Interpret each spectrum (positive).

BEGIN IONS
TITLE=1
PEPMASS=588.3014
105.0704 12 C8H9+
159.0805 10 C11H11O+
181.1011 11 C14H13+
185.0966 11 C13H13O+
195.1171 14 C15H15+
199.1116 10 C14H15O+
209.1321 15 C16H17+
211.1119 15 C15H15O+
225.1274 26 C16H17O+
237.1273 25 C17H17O+
255.1381 27 C17H19O2+
267.1750 10 C19H23O+
295.1683 25
355.1906 13
375.1800 100
415.2111 14
475.2314 10
535.2533 10 C28H39O10+
END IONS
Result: Best ion formula, uncertain: C28H46NO12+. Estimated probability 0.63. CE 27.5.

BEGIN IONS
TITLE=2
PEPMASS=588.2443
107.0498 1
124.0395 100 C6H6NO2+
133.0286 3
137.0598 63 C8H9O2+
147.0443 2
177.0549 4
179.0705 2
199.0748 2
257.0812 4
287.0913 3
323.0909 1
335.0917 3
367.1184 5 C21H19O6+
381.1339 4
393.1345 1
411.1423 3
517.1859 1
588.2455 5 precursor
END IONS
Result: Best ion formula, uncertain: C30H38NO11+. Estimated probability 0.63. CE 27.5.

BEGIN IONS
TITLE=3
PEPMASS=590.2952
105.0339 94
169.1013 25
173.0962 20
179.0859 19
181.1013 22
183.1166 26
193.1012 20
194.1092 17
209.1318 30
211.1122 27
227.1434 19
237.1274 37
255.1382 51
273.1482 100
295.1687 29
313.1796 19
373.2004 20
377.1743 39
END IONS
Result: Candidate ion formulas, none certain: C31H44NO10+ (89% of fragment height). Small ions: 169.1013 C13H13+. CE 27.5.

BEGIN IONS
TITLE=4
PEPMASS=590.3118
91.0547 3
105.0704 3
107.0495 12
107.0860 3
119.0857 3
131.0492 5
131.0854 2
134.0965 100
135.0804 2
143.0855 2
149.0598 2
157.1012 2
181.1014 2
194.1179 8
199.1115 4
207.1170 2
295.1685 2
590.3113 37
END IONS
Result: Candidate ion formulas, none certain: C35H44NO7+ (96% of fragment height). If C35H44NO7+: main product ions: 194.1179 C11H16NO2+, 134.0965 C9H12N+, 131.0492 C9H7O+, 107.0495 C7H7O+. CE 27.5.

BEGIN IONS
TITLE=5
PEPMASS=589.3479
81.0341 42 C5H5O+
81.0705 27 C6H9+
93.0705 49 C7H9+
95.0496 27 C6H7O+
95.0858 33 C7H11+
107.0859 37 C8H11+
119.0857 41 C9H11+
133.1013 71 C10H13+
135.0807 71 C9H11O+
143.0861 24 C11H11+
145.1013 40 C11H13+
161.0960 100 C11H13O+
223.1486 31 C17H19+
265.1950 87 C20H25+
283.2051 68 C20H27O+
325.2160 43 C22H29O2+
343.2276 46 C22H31O3+
431.2807 29 C26H39O5+
END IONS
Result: Best ion formula, uncertain: C32H49N2O8+. Estimated probability 0.82. CE 27.5.

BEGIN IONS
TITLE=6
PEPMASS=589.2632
93.0704 11 C7H9+
105.0339 100 C7H5O+
105.0704 21 C8H9+
133.0651 15 C9H9O+
133.1011 18 C10H13+
155.0855 19 C12H11+
183.1167 11 C14H15+
195.1167 25 C15H15+
197.1324 29 C15H17+
207.1172 27 C16H15+
209.0962 22 C15H13O+
225.1276 24 C16H17O+
235.1109 19
253.1212 34
265.1589 21 C19H21O+
271.1323 25 C17H19O3+
311.1631 38
329.1754 17 C20H25O4+
END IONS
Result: Tentatively 9-Deacetyltaxayuntin E, CC(=O)OC1CC2OCC2(OC(C)=O)C2C(OC(=O)c3ccccc3)C3(C(C)(C)O)CC(O)C(C)=C3C(O)C(O)C12C or a related isomer (C31H40O11, [M+H]+). Estimated probability 0.50. CE 27.5.

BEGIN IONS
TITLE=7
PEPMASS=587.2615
56.0338 50
70.0902 53
119.0097 47 C5H4NaO2+
119.0862 84 C9H11+
133.1021 76 C10H13+
134.1048 61
141.0518 63 C5H10NaO3+
142.0549 50
145.1016 100 C11H13+
156.9449 47
389.2617 53
END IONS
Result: Best ion formula, uncertain: C33H40NaO8+. Estimated probability 0.51. CE 27.5.

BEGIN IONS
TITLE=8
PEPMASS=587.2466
81.0706 2 C6H9+
91.0547 2 C7H7+
93.0705 2 C7H9+
123.0441 2 C7H7O2+
133.0641 3 C9H9O+
151.0390 5 C8H7O3+
193.0865 3 C11H13O3+
211.1118 2 C15H15O+
217.0861 3 C13H13O3+
225.1258 3 C14H18NaO+
253.1221 4 C17H17O2+
273.1494 10 C17H21O3+
301.0688 6 C14H14NaO6+
332.1586 4
431.1294 2
465.2093 4 C22H34NaO9+
475.1755 2
587.2461 100 precursor
END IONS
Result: Best ion formula, uncertain: C29H40NaO11+. Estimated probability 0.63. CE 27.5.

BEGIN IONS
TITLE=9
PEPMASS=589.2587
197.0970 2 C14H13O+
211.0749 6 C14H11O2+
224.1198 7 C16H16O+•
225.0911 5 C15H13O2+
238.1349 3
239.1428 16 C17H19O+
249.1280 3 C18H17O+
252.0773 2
252.1141 11 C17H16O2+•
253.0857 5 C16H13O3+
253.1225 5 C17H17O2+
266.1306 5 C18H18O2+•
267.1378 32 C18H19O2+
277.1226 3 C19H17O2+
281.1180 3 C18H17O3+
295.1327 43 C19H19O3+
323.1268 10
589.2584 100 precursor
END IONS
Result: Best ion formula, uncertain: C38H37O6+. Estimated probability 0.65. CE 27.5.

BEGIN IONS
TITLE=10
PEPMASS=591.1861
107.0495 32 C7H7O+
119.0494 36 C8H7O+
147.0440 35 C9H7O2+
153.0547 12 C8H9O3+
163.0389 10 C9H7O3+
165.0547 12 C9H9O3+
181.0496 18 C9H9O4+
205.0496 11 C11H9O4+
241.0854 10 C15H13O3+
245.0804 19 C14H13O4+
255.1121 7
269.0812 7 C16H13O4+
287.0911 42 C16H15O5+
303.0859 13 C16H15O6+
315.0879 9
315.1336 100
439.1400 8 C24H23O8+
591.1833 9 precursor
END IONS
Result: Ion C32H31O11+, likely [M+H]+ of C32H30O11; structure open. Estimated probability 0.95. CE 27.5.

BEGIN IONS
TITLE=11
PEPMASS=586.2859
91.0547 14 C7H7+
161.0963 17 C11H13O+
181.1011 12 C14H13+
197.0959 30 C14H13O+
199.1118 97 C14H15O+
209.0961 11 C15H13O+
211.1117 88 C15H15O+
223.1117 19 C16H15O+
225.1275 49 C16H17O+
227.1066 78 C15H15O2+
253.1218 27 C17H17O2+
265.1581 16 C19H21O+
271.1320 13
293.1530 13 C20H21O2+
311.1631 15
313.1433 100 C19H21O4+
373.1643 72
473.2157 13
END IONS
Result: Ion C28H44NO12+, likely [M+NH4]+ of C28H40O12; structure open. Estimated probability 0.74. CE 27.5.

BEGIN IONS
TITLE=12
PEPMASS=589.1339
107.0495 37 C7H7O+
119.0494 17 C8H7O+
137.0233 5 C7H5O3+
139.0389 7 C7H7O3+
147.0442 11 C9H7O2+
151.0394 5 C8H7O3+
167.0337 7 C8H7O4+
231.0648 18 C13H11O4+
285.0392 9 C15H9O6+
299.0545 10 C16H11O6+
303.0497 6 C15H11O7+
315.0499 19 C16H11O7+
317.0653 55 C16H13O7+
329.0647 7
359.0774 5 C18H15O8+
421.0494 8
453.0811 8 C23H17O10+
589.1337 100 precursor
END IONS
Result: Ion C31H25O12+, likely [M+H]+ of C31H24O12; structure open. Estimated probability 0.84. CE 27.5.

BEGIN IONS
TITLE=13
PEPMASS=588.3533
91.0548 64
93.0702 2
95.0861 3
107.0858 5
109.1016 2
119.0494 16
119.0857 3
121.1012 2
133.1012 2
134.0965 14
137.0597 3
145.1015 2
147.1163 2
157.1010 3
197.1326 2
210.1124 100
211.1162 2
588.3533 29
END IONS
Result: Candidate ion formulas, none certain: C33H50NO8+ (91% of fragment height). If C33H50NO8+: fragment formulas: 210.1124 C11H16NO3+, 134.0965 C9H12N+, 119.0494 C8H7O+, 107.0858 C8H11+, 91.0548 C7H7+. CE 27.5.

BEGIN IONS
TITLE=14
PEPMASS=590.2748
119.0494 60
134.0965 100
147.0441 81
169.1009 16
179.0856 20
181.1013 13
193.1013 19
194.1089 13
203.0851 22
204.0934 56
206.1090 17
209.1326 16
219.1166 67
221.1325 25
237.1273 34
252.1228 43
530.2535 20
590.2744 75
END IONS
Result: Candidate ion formulas, none certain: C34H40NO8+ (97% of fragment height). If right, neutral C34H39NO8, [M+H]+. If C34H40NO8+: assigned ions: 530.2535 C32H36NO6+, 252.1228 C13H18NO4+, 237.1273 C17H17O+, 221.1325 C17H17+, 219.1166 C17H15+, 209.1326 C16H17+, 203.0851 C16H11+, 193.1013 C15H13+, 181.1013 C14H13+, 179.0856 C14H11+, 169.1009 C13H13+, 147.0441 C9H7O2+, 134.0965 C9H12N+, 119.0494 C8H7O+. Neutral losses: C2H4O2 to 530.2535. CE 27.5.

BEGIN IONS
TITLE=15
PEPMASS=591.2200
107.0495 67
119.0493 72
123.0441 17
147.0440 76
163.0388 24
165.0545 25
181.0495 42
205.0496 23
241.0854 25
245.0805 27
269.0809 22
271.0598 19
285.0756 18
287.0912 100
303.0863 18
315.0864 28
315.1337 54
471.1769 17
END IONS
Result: Candidate ion formulas, none certain: C31H36NaO10+ (94% of fragment height). Small ions: 123.0441 C7H7O2+, 107.0495 C7H7O+. CE 27.5.

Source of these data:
Study organism: Taxus wallichiana var. chinensis
Mass spectrometer: Q Exactive
Data set: Reference metabolome of Taxus wallichiana var. chinensis, several tissues, redundant spectra removed
